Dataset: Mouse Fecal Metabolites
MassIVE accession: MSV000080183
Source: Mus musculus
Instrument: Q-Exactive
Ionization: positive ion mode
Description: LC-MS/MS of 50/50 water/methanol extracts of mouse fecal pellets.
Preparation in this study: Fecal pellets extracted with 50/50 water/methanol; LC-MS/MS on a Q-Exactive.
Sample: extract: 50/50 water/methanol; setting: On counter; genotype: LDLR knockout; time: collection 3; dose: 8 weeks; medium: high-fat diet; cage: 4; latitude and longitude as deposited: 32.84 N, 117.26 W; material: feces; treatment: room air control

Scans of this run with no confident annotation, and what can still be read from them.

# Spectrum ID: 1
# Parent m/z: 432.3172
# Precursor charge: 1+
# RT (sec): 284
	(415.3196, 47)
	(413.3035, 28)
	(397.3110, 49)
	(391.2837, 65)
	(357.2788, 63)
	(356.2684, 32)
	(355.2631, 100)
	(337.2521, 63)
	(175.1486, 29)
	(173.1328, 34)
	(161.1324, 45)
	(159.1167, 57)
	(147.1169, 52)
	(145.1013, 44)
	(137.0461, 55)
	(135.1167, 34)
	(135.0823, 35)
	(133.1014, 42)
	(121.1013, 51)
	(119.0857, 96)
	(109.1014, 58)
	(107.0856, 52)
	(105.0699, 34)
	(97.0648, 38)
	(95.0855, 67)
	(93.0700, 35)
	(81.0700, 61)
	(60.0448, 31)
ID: Ion formula probably C27H43O4+. What was isolated is the M+1 isotope of that ion.

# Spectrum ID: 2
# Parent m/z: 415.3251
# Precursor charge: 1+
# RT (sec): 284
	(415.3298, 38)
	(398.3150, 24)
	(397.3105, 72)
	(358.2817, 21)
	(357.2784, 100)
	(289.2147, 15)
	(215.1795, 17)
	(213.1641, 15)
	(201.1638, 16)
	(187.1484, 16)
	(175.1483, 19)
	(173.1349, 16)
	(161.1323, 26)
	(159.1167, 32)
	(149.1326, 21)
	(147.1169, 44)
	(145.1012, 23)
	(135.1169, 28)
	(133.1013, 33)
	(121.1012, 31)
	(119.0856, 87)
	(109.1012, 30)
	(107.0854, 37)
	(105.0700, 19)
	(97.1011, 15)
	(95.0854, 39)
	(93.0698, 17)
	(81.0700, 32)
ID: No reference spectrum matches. No confident formula. Small ions: 161.1323 C12H17+, 159.1167 C12H15+, 149.1326 C11H17+, 147.1169 C11H15+, 145.1012 C11H13+, 135.1169 C10H15+, 133.1013 C10H13+, 121.1012 C9H13+, 119.0856 C9H11+, 109.1012 C8H13+, 107.0854 C8H11+, 105.0700 C8H9+, 97.1011 C7H13+, 95.0854 C7H11+, 93.0698 C7H9+, 81.0700 C6H9+.

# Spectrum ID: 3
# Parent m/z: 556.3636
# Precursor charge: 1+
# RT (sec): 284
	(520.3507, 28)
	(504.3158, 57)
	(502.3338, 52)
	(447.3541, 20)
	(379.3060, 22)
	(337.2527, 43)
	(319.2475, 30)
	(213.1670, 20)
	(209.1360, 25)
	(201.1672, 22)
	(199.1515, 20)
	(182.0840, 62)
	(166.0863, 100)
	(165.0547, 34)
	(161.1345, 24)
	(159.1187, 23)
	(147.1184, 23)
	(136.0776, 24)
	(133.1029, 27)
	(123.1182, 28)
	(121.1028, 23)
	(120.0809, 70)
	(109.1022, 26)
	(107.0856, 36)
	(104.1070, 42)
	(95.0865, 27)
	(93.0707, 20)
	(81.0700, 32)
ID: Ion C33H50NO6+, likely [M+H]+ of C33H49NO6; structure open.
Fragment ions: 502.3338: C33H44NO3+ (3 H2O lost); 379.3060: C20H43O6+; 337.2527: C24H33O+; 319.2475: C17H35O5+; 166.0863: C9H12NO2+; 165.0547: C9H9O3+; 120.0809: C8H10N+; 109.1022: C8H13+; 107.0856: C8H11+; 104.1070: C5H14NO+; 95.0865: C7H11+; 93.0707: C7H9+; 81.0700: C6H9+
Structure candidates for C33H49NO6 [M+H]+, most likely first: Phe-CA, CC(CCC(=O)NC(Cc1ccccc1)C(=O)O)C1CCC2C3C(O)CC4CC(O)CCC4(C)C3CC(O)C12C, p=0.26; Tyr-HDCA, CC(CCC(=O)NC(Cc1ccc(O)cc1)C(=O)O)C1CCC2C3CC(O)C4CC(O)CCC4(C)C3CCC12C (in silico), p=0.12; other, p=0.62

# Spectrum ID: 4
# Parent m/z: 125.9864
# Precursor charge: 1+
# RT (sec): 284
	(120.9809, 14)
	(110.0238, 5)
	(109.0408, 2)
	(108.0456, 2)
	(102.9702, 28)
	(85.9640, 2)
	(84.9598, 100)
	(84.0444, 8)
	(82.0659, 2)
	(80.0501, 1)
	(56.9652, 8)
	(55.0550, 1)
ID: Reads as calcium adduct ion (CaC3H4NO2+).

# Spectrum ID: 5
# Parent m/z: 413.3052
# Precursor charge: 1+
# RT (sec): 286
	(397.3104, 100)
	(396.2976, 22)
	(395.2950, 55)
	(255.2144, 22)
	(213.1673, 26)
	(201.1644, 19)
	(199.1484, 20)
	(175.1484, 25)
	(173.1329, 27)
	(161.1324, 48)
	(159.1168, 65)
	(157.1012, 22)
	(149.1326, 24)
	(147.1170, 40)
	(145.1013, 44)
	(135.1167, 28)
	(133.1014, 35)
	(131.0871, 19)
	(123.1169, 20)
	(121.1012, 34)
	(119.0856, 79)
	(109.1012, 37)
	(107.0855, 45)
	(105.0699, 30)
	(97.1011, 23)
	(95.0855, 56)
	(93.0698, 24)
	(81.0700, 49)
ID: Ion formula C27H41O3+; adduct and structure open.
Fragment ions: 395.2950: C27H39O2+ (H2O lost); 201.1644: C15H21+; 199.1484: C15H19+; 175.1484: C13H19+; 173.1329: C13H17+; 161.1324: C12H17+; 159.1168: C12H15+; 157.1012: C12H13+; 149.1326: C11H17+; 147.1170: C11H15+; 145.1013: C11H13+; 135.1167: C10H15+; 133.1014: C10H13+; 123.1169: C9H15+; 121.1012: C9H13+; 119.0856: C9H11+; 109.1012: C8H13+; 107.0855: C8H11+; 105.0699: C8H9+; 97.1011: C7H13+; 95.0855: C7H11+; 93.0698: C7H9+; 81.0700: C6H9+

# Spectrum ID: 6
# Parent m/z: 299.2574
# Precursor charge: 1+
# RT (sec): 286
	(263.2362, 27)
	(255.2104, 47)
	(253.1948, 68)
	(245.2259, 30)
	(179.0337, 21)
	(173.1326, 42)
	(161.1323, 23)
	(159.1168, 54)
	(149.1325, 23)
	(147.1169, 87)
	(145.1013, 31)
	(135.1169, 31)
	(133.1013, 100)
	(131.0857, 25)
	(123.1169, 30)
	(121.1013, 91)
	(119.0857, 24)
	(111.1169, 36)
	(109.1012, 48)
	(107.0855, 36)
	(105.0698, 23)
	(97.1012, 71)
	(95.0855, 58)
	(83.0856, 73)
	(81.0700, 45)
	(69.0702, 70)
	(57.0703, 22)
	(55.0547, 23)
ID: Ion C18H35O3+, likely [M+H]+ of C18H34O3; structure open.
Fragment ions: 263.2362: C18H31O+ (2 H2O lost); 245.2259: C18H29+ (3 H2O lost); 161.1323: C12H17+; 159.1168: C12H15+; 149.1325: C11H17+; 147.1169: C11H15+; 145.1013: C11H13+; 135.1169: C10H15+; 133.1013: C10H13+; 131.0857: C10H11+; 123.1169: C9H15+; 121.1013: C9H13+; 119.0857: C9H11+; 111.1169: C8H15+; 109.1012: C8H13+; 107.0855: C8H11+; 105.0698: C8H9+; 97.1012: C7H13+; 95.0855: C7H11+; 83.0856: C6H11+; 81.0700: C6H9+; 69.0702: C5H9+; 57.0703: C4H9+; 55.0547: C4H7+

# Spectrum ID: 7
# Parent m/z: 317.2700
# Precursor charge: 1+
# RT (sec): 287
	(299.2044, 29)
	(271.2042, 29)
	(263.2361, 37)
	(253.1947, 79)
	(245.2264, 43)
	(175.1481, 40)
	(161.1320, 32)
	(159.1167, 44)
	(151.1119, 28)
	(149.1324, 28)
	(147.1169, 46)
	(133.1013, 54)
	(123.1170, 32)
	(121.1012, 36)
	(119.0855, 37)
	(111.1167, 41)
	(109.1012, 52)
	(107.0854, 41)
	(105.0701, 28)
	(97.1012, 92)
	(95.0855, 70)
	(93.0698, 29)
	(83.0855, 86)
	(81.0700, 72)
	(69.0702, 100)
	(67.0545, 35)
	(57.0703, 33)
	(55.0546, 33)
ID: Tentatively 9,10-Dihydroxystearic acid, CCCCCCCCC(O)C(O)CCCCCCCC(=O)O or a related isomer (C18H36O4, [M+H]+).
Fragment ions: 263.2361: C18H31O+ (3 H2O lost); 245.2264: C18H29+ (H8O4 lost); 161.1320: C12H17+; 159.1167: C12H15+; 151.1119: C10H15O+; 149.1324: C11H17+; 147.1169: C11H15+; 133.1013: C10H13+; 123.1170: C9H15+; 121.1012: C9H13+; 119.0855: C9H11+; 111.1167: C8H15+; 109.1012: C8H13+; 107.0854: C8H11+; 105.0701: C8H9+; 97.1012: C7H13+; 95.0855: C7H11+; 93.0698: C7H9+; 83.0855: C6H11+; 81.0700: C6H9+; 69.0702: C5H9+; 67.0545: C5H7+; 57.0703: C4H9+; 55.0546: C4H7+
Structure candidates for C18H36O4 [M+H]+, most likely first: 9,10-Dihydroxystearic acid, CCCCCCCCC(O)C(O)CCCCCCCC(=O)O, p=0.11; 9,18-dihydroxyoctadecanoic acid, O=C(O)CCCCCCCC(O)CCCCCCCCCO, p=0.05; 9,12-dihydroxy stearic acid, CCCCCCC(O)CCC(O)CCCCCCCC(=O)O, p=0.04; 8,10-dihydroxyoctadecanoic acid, CCCCCCCCC(O)CC(O)CCCCCCC(=O)O, p=0.04; other, p=0.76

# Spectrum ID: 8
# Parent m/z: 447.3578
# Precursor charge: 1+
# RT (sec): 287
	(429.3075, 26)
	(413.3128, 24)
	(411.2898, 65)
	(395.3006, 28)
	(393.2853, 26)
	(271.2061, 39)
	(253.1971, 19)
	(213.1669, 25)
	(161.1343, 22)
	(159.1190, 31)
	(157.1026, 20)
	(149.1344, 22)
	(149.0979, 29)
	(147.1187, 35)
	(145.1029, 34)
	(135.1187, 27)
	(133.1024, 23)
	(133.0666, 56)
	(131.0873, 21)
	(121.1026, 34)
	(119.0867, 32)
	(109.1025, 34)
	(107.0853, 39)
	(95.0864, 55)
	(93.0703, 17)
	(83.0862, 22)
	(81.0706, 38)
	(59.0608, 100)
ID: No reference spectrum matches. No confident formula. Small ions: 107.0853 C8H11+, 95.0864 C7H11+, 93.0703 C7H9+, 83.0862 C6H11+, 81.0706 C6H9+, 59.0608 C2H7N2+.

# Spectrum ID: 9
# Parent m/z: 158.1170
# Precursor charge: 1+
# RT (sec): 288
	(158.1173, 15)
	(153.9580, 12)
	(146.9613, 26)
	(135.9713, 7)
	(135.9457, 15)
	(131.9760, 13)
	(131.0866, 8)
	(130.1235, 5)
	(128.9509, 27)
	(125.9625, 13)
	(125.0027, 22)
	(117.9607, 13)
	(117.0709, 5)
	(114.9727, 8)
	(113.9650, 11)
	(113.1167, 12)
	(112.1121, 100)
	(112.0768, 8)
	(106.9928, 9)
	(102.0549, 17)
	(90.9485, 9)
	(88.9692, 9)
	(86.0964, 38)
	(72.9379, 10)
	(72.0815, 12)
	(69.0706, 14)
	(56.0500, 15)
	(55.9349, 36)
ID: Ion C8H16NO2+, likely [M+H]+ of C8H15NO2; structure open.

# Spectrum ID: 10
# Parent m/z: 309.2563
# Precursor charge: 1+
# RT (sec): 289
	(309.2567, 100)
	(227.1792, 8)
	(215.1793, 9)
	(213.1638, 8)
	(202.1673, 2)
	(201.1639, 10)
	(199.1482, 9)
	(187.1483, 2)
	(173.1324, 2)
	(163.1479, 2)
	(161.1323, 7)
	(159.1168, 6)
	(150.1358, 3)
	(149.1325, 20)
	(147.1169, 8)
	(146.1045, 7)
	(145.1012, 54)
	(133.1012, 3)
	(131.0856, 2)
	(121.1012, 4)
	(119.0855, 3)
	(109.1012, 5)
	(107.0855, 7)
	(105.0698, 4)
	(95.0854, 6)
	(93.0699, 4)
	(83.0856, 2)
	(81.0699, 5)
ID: Ion formula probably C23H33+. May be an in-source fragment.
Fragment ions: 309.2567: precursor; 227.1792: C17H23+ (C6H10 lost); 215.1793: C16H23+ (C7H10 lost); 213.1638: C16H21+ (C7H12 lost); 201.1639: C15H21+; 199.1482: C15H19+; 187.1483: C14H19+; 173.1324: C13H17+; 163.1479: C12H19+; 161.1323: C12H17+; 159.1168: C12H15+; 149.1325: C11H17+; 147.1169: C11H15+; 145.1012: C11H13+; 133.1012: C10H13+; 131.0856: C10H11+; 121.1012: C9H13+; 119.0855: C9H11+; 109.1012: C8H13+; 107.0855: C8H11+; 105.0698: C8H9+; 95.0854: C7H11+; 93.0699: C7H9+; 83.0856: C6H11+; 81.0699: C6H9+

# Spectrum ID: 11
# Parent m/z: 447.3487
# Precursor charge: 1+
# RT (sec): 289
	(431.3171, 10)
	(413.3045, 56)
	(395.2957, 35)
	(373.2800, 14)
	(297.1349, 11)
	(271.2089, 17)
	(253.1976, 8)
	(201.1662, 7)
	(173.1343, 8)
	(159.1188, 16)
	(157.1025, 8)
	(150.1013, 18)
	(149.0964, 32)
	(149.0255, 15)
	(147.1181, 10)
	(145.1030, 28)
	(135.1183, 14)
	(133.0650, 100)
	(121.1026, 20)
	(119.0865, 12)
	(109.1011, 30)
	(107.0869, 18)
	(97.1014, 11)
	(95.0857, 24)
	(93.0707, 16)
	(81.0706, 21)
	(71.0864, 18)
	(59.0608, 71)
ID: Ion formula probably C28H47O4+. A better scan would help confirm this.
Fragment ions: 431.3171: C27H43O4+ (CH4 lost); 413.3045: C27H41O3+ (CH6O lost); 395.2957: C27H39O2+ (CH8O2 lost); 149.0964: C10H13O+; 133.0650: C9H9O+; 119.0865: C9H11+; 109.1011: C8H13+; 97.1014: C7H13+; 95.0857: C7H11+; 93.0707: C7H9+; 81.0706: C6H9+; 71.0864: C5H11+
Structure candidates for C28H46O4 [M+H]+, most likely first: C=C(CCC(C)C1CCC2C3CC(=O)C4(O)CC(O)CC(O)C4(C)C3CCC12C)C(C)C, p=0.23; C=C1C(=CC=C2CCCC3(C)C2CCC3C(C)COCCCC(C)(C)O)CC(O)CC1O, p=0.05; other, p=0.72

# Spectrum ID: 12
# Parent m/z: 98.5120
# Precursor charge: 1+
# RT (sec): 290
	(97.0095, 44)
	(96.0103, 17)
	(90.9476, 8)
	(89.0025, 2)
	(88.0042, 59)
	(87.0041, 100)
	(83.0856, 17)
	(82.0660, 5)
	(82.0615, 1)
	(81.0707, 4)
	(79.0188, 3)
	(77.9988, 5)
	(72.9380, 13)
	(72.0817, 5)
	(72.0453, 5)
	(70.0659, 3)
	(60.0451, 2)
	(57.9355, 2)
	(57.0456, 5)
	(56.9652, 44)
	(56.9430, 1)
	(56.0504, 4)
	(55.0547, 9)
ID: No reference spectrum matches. No confident formula.

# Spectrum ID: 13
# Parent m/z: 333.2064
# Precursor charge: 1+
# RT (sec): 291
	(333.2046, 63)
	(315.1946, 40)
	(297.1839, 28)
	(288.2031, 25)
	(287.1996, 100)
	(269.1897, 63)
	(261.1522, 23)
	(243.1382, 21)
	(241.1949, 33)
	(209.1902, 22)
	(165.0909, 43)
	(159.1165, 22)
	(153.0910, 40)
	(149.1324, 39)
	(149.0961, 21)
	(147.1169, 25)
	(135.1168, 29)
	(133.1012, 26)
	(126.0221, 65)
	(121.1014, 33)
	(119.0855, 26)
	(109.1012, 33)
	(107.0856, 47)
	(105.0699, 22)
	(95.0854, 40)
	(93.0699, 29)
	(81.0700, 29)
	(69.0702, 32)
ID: Ion C20H29O4+, likely [M+H]+ of C20H28O4; structure open.
Fragment ions: 333.2046: precursor; 315.1946: C20H27O3+ (H2O lost); 297.1839: C20H25O2+ (2 H2O lost); 287.1996: C19H27O2+ (CH2O2 lost); 269.1897: C19H25O+ (CH2O2 + H2O lost); 243.1382: C16H19O2+ (C4H10O2 lost); 241.1949: C18H25+ (C2H4O4 lost); 209.1902: C14H25O+; 165.0909: C10H13O2+; 159.1165: C12H15+; 153.0910: C9H13O2+; 149.1324: C11H17+; 149.0961: C10H13O+; 147.1169: C11H15+; 135.1168: C10H15+; 133.1012: C10H13+; 121.1014: C9H13+; 119.0855: C9H11+; 109.1012: C8H13+; 107.0856: C8H11+; 105.0699: C8H9+; 95.0854: C7H11+; 93.0699: C7H9+; 81.0700: C6H9+; 69.0702: C5H9+
Structure candidates for C20H28O4 [M+H]+, most likely first: Marrubiin, CC1CC2OC(=O)C3(C)CCCC(C)(C23)C1(O)CCc1ccoc1, p=0.18; CC(C)(O)c1ccc2c(c1)C(O)CC1C(C)(C(=O)O)CCCC21C, p=0.06; pinusolidic acid, C=C1CCC2C(C)(C(=O)O)CCCC2(C)C1CCC1=CCOC1=O, p=0.05; Premarrubiin, CC1CC2OC(=O)C3(C)CCCC(C)(C23)C12CCC1(C=COC1)O2, p=0.04; other, p=0.67

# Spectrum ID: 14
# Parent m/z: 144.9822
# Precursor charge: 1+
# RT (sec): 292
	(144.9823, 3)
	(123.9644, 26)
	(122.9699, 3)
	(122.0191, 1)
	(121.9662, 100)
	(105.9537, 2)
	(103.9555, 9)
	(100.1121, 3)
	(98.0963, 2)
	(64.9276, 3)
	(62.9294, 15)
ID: Reads as inorganic or metal-containing ion.

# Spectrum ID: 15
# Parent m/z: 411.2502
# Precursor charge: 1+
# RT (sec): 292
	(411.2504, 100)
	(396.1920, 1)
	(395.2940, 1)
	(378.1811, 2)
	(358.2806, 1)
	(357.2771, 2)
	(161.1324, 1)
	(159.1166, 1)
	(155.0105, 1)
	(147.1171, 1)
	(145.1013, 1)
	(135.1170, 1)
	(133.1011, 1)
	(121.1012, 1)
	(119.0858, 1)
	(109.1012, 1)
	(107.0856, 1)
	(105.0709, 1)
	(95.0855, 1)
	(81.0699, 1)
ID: Ion C24H36NaO4+, likely [M+Na]+ of C24H36O4; structure open.
Fragment ions: 411.2504: precursor; 161.1324: C12H17+; 159.1166: C12H15+; 147.1171: C11H15+; 145.1013: C11H13+; 135.1170: C10H15+; 133.1011: C10H13+; 121.1012: C9H13+; 119.0858: C9H11+; 109.1012: C8H13+; 107.0856: C8H11+; 105.0709: C8H9+; 95.0855: C7H11+; 81.0699: C6H9+

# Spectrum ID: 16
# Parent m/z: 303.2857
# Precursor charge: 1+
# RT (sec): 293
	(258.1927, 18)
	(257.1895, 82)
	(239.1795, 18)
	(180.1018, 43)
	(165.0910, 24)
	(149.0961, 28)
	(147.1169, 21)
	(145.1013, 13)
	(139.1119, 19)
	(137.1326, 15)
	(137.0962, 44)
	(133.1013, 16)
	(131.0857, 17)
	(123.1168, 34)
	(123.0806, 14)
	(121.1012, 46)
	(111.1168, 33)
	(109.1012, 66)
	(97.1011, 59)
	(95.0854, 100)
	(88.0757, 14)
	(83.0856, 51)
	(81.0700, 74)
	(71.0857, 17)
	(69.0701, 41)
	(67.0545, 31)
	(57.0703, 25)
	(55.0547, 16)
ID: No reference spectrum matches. No confident formula. Small ions: 97.1011 C7H13+, 95.0854 C7H11+, 88.0757 C4H10NO+, 83.0856 C6H11+, 81.0700 C6H9+, 71.0857 C5H11+, 69.0701 C5H9+, 67.0545 C5H7+, 57.0703 C4H9+, 55.0547 C4H7+.

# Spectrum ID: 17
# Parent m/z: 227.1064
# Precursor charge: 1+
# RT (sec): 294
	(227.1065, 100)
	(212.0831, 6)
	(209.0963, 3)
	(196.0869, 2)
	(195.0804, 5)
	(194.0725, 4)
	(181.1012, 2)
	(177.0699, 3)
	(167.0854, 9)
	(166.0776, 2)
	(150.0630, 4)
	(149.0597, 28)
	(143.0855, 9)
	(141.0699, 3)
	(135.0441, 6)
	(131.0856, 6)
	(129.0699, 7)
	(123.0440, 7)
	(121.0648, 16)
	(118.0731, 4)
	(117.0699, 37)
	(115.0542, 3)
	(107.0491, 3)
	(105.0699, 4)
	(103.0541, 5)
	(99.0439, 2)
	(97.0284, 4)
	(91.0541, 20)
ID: Tentatively Pinosylvin methyl ether, COc1cc(O)cc(C=Cc2ccccc2)c1 (C15H14O2, [M+H]+). Likely class: Stilbenes.
Fragment ions: 227.1065: precursor; 212.0831: C14H12O2+•; 209.0963: C15H13O+ (H2O lost); 195.0804: C14H11O+ (CH4O lost); 181.1012: C14H13+ (CH2O2 lost); 177.0699: C14H9+ (CH6O2 lost); 167.0854: C13H11+ (C2H4O2 lost); 149.0597: C9H9O2+ (C6H6 lost); 143.0855: C11H11+ (C4H4O2 lost); 141.0699: C11H9+ (C4H6O2 lost); 135.0441: C8H7O2+ (C7H8 lost); 131.0856: C10H11+ (C5H4O2 lost); 129.0699: C10H9+ (C5H6O2 lost); 123.0440: C7H7O2+; 121.0648: C8H9O+; 117.0699: C9H9+; 115.0542: C9H7+; 107.0491: C7H7O+; 105.0699: C8H9+; 103.0541: C8H7+; 99.0439: C5H7O2+; 97.0284: C5H5O2+; 91.0541: C7H7+
Structure candidates for C15H14O2 [M+H]+, most likely first: Pinosylvin methyl ether, COc1cc(O)cc(C=Cc2ccccc2)c1, p=0.65; C=C1C(OC)=CC(=O)C1C=Cc1ccccc1, p=0.04; 5-methoxy-2-[(E)-2-phenylethenyl]phenol, COc1ccc(C=Cc2ccccc2)c(O)c1, p=0.03; other, p=0.28

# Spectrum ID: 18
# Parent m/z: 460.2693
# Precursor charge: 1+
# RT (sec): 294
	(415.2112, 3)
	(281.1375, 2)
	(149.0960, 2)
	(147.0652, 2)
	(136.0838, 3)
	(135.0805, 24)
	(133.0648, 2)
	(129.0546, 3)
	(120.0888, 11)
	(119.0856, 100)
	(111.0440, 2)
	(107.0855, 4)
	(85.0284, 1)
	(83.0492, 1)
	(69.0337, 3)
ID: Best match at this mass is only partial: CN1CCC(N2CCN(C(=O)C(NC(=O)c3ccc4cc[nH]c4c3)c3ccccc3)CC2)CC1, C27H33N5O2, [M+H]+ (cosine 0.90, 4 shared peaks). No confident formula. Small ions: 119.0856 C9H11+.

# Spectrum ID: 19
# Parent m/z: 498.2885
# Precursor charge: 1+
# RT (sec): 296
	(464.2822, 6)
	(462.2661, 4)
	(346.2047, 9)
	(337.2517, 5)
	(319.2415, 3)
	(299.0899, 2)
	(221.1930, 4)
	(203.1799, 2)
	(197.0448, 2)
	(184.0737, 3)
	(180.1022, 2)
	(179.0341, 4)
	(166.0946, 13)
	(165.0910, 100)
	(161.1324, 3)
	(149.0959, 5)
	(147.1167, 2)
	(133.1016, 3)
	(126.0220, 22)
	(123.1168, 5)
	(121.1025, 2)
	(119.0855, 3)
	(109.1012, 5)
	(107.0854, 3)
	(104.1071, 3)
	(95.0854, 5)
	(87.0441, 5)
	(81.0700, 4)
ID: Ion C26H44NO6S+, likely [M+H]+ of C26H43NO6S; structure open. Likely class: Prenol lipids.
Fragment ions: 462.2661: C26H40NO4S+ (2 H2O lost); 346.2047: C17H32NO4S+; 337.2517: C24H33O+; 179.0341: C9H7O4+; 165.0910: C10H13O2+; 149.0959: C10H13O+; 126.0220: C2H8NO3S+; 123.1168: C9H15+; 109.1012: C8H13+; 95.0854: C7H11+; 87.0441: C4H7O2+; 81.0700: C6H9+
Structure candidates for C26H43NO6S [M+H]+, most likely first: Cc1c(C)c2c(c(C)c1O)CCC(C)(CCCC(C)CCCC(C)C(=O)NCCS(=O)(=O)O)O2 (in silico), p=0.15; other, p=0.85
